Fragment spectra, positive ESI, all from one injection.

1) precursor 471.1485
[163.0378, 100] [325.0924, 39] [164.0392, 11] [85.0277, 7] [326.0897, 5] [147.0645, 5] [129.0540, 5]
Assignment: Ion C21H27O12+, likely [M+H]+ of C21H26O12; structure open. This scan alone may not settle the call. (p = 0.73). Retention 97 s.
Ranked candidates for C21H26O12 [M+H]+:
0.15 CC1OC(OCC2OC(Oc3ccc4ccc(=O)oc4c3)C(O)C(O)C2O)C(O)C(O)C1O
0.04 CC1OC(OC2C(Oc3ccc4ccc(=O)oc4c3)OC(CO)C(O)C2O)C(O)C(O)C1O
0.81 other
Peak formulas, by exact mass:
m/z 85.0277 C4H5O2+
m/z 129.0540 C6H9O3+
m/z 147.0645 C6H11O4+
m/z 163.0378 C9H7O3+

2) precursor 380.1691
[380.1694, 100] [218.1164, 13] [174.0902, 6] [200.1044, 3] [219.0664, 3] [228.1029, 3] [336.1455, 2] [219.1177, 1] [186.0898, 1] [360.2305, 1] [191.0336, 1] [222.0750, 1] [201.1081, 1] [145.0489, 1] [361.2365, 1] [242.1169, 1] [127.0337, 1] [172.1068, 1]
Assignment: Tentative composition C19H26NO7+. This scan alone may not settle the call. (p = 0.81). Retention 98 s.
Peak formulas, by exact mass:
m/z 145.0489 C6H9O4+
m/z 174.0902 C11H12NO+
m/z 186.0898 C12H12NO+
m/z 191.0336 C10H7O4+
m/z 218.1164 C13H16NO2+
m/z 222.0750 C11H12NO4+
m/z 242.1169 C15H16NO2+
m/z 380.1694 C19H26NO7+ (precursor)

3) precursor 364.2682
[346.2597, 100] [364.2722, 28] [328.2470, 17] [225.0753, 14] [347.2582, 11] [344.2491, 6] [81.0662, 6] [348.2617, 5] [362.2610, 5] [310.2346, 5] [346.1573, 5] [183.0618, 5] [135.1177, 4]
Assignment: Composition C18H38NO6+; not identified further. This scan alone may not settle the call. Retention 98 s.

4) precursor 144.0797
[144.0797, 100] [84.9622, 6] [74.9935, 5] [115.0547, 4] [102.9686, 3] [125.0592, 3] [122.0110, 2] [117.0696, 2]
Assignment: Tentative composition C10H10N+. Retention 98 s.

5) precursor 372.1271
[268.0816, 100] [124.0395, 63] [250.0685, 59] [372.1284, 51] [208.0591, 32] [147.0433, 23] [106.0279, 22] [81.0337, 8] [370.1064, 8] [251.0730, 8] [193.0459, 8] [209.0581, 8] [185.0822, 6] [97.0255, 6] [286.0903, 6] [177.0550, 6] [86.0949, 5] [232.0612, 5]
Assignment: Ion C16H22NO9+, likely [M+H]+ of C16H21NO9; structure open. (p = 0.94). Retention 100 s.
Ranked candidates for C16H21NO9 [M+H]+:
0.13 CC(C)(OC1OC(COC(=O)c2cccnc2)C(O)C(O)C1O)C(=O)O (in silico)
0.87 other
Peak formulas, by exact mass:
m/z 81.0337 C5H5O+
m/z 86.0949 C5H12N+
m/z 106.0279 C6H4NO+
m/z 124.0395 C6H6NO2+
m/z 147.0433 C9H7O2+
m/z 208.0591 C10H10NO4+
m/z 209.0581 C14H9O2+
m/z 250.0685 C12H12NO5+
m/z 286.0903 C12H16NO7+ (loss of C4H6O2)
m/z 372.1284 C16H22NO9+ (precursor)

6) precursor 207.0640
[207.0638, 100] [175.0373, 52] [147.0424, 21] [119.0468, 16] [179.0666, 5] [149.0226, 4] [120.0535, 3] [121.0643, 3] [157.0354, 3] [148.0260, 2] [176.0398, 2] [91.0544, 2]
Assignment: Tentatively Sinapic acid, COc1cc(C=CC(=O)O)cc(OC)c1O (C11H12O5, [M+H-H2O]+). This scan alone may not settle the call. (p = 0.55). Retention 103 s.
Ranked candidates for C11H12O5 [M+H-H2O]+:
0.55 Sinapic acid, COc1cc(C=CC(=O)O)cc(OC)c1O
0.45 other
Peak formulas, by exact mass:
m/z 91.0544 C7H7+
m/z 121.0643 C8H9O+ (loss of C3H2O3)
m/z 147.0424 C9H7O2+ (loss of C2H4O2)
m/z 149.0226 C8H5O3+ (loss of C3H6O)
m/z 175.0373 C10H7O3+ (loss of CH4O)
m/z 207.0638 C11H11O4+ (precursor)

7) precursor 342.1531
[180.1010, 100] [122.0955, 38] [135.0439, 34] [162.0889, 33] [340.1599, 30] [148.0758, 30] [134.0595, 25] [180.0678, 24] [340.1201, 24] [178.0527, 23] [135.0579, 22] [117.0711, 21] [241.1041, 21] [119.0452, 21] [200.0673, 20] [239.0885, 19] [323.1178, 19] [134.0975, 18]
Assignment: Tentative composition C16H24NO7+. Retention 104 s.

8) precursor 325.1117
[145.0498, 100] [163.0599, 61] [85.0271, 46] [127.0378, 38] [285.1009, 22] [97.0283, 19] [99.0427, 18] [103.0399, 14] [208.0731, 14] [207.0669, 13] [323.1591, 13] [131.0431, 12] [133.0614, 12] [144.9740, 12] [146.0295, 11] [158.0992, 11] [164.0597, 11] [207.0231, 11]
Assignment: Composition C12H21O10+; not identified further. Retention 104 s.

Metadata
Organism or sample type: Citrus sinensis
Acquired on: maXis 4G
Preparation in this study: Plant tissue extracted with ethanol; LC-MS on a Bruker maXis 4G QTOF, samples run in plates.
Sample: genotype: rootstock: Cleopatra Mandarin; hlb disease rating: 3; strain: Temple; material: Roots
Data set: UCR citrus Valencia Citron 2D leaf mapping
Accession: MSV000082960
